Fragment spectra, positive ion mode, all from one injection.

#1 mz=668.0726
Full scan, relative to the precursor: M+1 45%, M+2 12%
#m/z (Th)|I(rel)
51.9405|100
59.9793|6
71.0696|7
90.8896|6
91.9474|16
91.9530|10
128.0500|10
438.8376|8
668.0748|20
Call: Likely inorganic or metal-containing ion. Estimated probability 0.80. RT 0.6 min. Collision energy 53.

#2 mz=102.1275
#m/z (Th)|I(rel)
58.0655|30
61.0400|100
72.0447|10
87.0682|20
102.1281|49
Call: C6H16N+; most likely C6H15N as [M+H]+. No structure assigned. Some main peaks are unassigned, so the spectrum may be mixed. The spectrum may be mixed. RT 0.7 min. Collision energy 53.

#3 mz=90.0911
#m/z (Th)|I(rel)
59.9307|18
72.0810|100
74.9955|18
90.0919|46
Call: Neutral losses: H2O to 72.0810. C4H12NO+; most likely C4H11NO as [M+H]+. No structure assigned. Estimated probability 0.89. The spectrum may be mixed. RT 0.7 min. Collision energy 53.
Candidates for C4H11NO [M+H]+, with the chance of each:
- 41% Dimethylethanolamine, CN(C)CCO
- 12% 2-(ethylamino)ethanol, CCNCCO
- 4% propan-2-yloxymethanamine, CC(C)OCN
- 43% something else

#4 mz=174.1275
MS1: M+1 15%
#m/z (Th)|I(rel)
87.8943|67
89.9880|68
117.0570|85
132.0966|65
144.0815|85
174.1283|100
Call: C12H16N+; most likely C12H15N as [M+H]+. No structure assigned. RT 0.7 min. Collision energy 53.

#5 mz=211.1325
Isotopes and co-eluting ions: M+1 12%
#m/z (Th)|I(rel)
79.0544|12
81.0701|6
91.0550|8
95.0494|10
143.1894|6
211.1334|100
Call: Fragments: 95.0494 C6H7O+, 79.0544 C6H7+. C12H19O3+; most likely C12H18O3 as [M+H]+. No structure assigned. Estimated probability 0.71. RT 0.7 min. Collision energy 53.
Candidates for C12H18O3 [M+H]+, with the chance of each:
- 27% Jasmonic acid, CCC=CCC1C(=O)CCC1CC(=O)O
- 73% something else

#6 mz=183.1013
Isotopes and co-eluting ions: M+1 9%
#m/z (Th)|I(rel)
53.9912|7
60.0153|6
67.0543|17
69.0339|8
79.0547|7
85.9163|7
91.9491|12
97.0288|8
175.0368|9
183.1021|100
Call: Peaks explained: 97.0288 C5H5O2+, 67.0543 C5H7+. Ion formula C10H15O3+; adduct and structure open. RT 0.7 min. Collision energy 53.

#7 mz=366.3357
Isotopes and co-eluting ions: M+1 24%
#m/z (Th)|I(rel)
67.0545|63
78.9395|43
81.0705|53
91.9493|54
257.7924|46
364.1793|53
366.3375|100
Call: Fragment formulas: 81.0705 C6H9+, 67.0545 C5H7+. Ion formula probably C23H44NO2+. RT 0.7 min. Collision energy 53.

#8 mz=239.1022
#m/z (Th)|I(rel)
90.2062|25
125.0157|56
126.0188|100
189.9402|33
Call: Ion formula C13H17ClNO+; adduct and structure open. What was isolated is the M+1 isotope of that ion. RT 0.7 min. Collision energy 53.

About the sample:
Source: Rattus norvegicus
Instrument: Thermo Q Exactive Orbitrap
Health: control (group housed)
Material: serum
Time: 3 weeks treatment
Treatment: vehicle (saline)
Sample: group: Control; chromatography: HILIC; SeQuant ZIC-HILIC (150 x 2.1mm,5um)
Project: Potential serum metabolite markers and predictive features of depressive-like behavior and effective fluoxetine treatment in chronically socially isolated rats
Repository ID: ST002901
